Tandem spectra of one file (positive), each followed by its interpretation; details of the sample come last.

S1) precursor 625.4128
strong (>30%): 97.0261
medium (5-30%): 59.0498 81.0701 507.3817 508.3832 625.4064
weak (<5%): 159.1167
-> Ion C36H58NaO7+, likely [M+Na]+ of C36H58O7; structure open. Confidence 0.76. Observed at 317 s.
Peak assignments: 59.0498 C3H7O+; 81.0701 C6H9+; 97.0261 C3H6NaO2+; 159.1167 C12H15+; 625.4064 C36H58NaO7+ (precursor)

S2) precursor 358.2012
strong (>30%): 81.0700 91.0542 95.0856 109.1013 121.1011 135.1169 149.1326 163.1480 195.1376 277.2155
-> Tentative composition C21H28NO4+. Confidence 0.53. Observed at 320 s.
Peak assignments: 81.0700 C6H9+; 91.0542 C7H7+; 95.0856 C7H11+; 109.1013 C8H13+; 121.1011 C9H13+; 135.1169 C10H15+; 149.1326 C11H17+; 163.1480 C12H19+; 195.1376 C12H19O2+

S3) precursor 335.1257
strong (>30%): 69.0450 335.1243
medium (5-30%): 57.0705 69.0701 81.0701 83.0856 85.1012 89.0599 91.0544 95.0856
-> Fragments with one fitting formula: 95.0856 C7H11+, 91.0544 C7H7+, 89.0599 C4H9O2+, 85.1012 C6H13+, 83.0856 C6H11+, 81.0701 C6H9+, 69.0701 C5H9+, 69.0450 C3H5N2+, 57.0705 C4H9+. Possible markers: 91.0544 (benzyl or tropylium), 89.0599 (polyethylene glycol unit). Ranked ion formulas (unconfirmed): C13H23N2O6S+ 0.11. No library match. Observed at 321 s.

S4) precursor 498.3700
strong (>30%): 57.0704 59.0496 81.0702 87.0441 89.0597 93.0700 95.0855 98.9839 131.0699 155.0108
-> Fragments with one fitting formula: 95.0855 C7H11+, 93.0700 C7H9+, 89.0597 C4H9O2+, 87.0441 C4H7O2+, 81.0702 C6H9+, 59.0496 C3H7O+, 57.0704 C4H9+. Possible markers: 89.0597 (polyethylene glycol unit). No confident formula. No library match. Observed at 325 s.

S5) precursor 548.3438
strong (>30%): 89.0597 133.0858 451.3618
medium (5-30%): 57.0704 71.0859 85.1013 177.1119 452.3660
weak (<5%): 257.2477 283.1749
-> Tentatively CCCCCCCCCCCCOCCOCCOCCOCCOCCOCCOS(=O)(=O)O or a related isomer (C24H50O10S, [M+NH4]+). Confidence 0.58. Observed at 351 s.
Peak assignments: 57.0704 C4H9+; 71.0859 C5H11+; 85.1013 C6H13+; 89.0597 C4H9O2+; 133.0858 C6H13O3+; 177.1119 C8H17O4+; 257.2477 C16H33O2+; 451.3618 C24H51O7+ (H3NO3S lost)
Candidates for C24H50O10S [M+NH4]+, with the chance of each: CCCCCCCCCCCCOCCOCCOCCOCCOCCOCCOS(=O)(=O)O 0.58; other 0.42

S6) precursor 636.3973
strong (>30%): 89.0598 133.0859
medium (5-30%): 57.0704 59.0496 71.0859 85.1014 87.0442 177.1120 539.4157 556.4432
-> Ion C28H62NO12S+, likely [M+NH4]+ of C28H58O12S; structure open. Confidence 0.81. Observed at 356 s.
Peak assignments: 57.0704 C4H9+; 59.0496 C3H7O+; 71.0859 C5H11+; 85.1014 C6H13+; 87.0442 C4H7O2+; 89.0598 C4H9O2+; 133.0859 C6H13O3+; 177.1120 C8H17O4+; 539.4157 C28H59O9+ (H3NO3S lost)
Candidates for C28H58O12S [M+NH4]+, with the chance of each: CCCCCCCCCCCCOCCOCCOCCOCCOCCOCCOCCOCCOS(=O)(=O)O 0.50; other 0.50

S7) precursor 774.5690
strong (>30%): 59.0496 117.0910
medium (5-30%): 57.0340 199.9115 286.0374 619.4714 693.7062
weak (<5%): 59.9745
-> Fragments with one fitting formula: 59.0496 C3H7O+, 57.0340 C3H5O+. No confident formula. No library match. Observed at 388 s.

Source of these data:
Source: Mus musculus
Acquired on: Q Exactive
Preparation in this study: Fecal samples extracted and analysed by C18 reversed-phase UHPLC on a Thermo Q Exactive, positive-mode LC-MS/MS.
Strain: C57BL/6N
Medium: regular chow diet
Material: feces
Time: day 2 of sleep disruption
Latitude and longitude as deposited: 42.06 N, 87.67 W
Treatment: sleep disruption
Method: C18 RP UHPLC, Q Exactive, positive mode
Project: ONR MouseStudy
Accession: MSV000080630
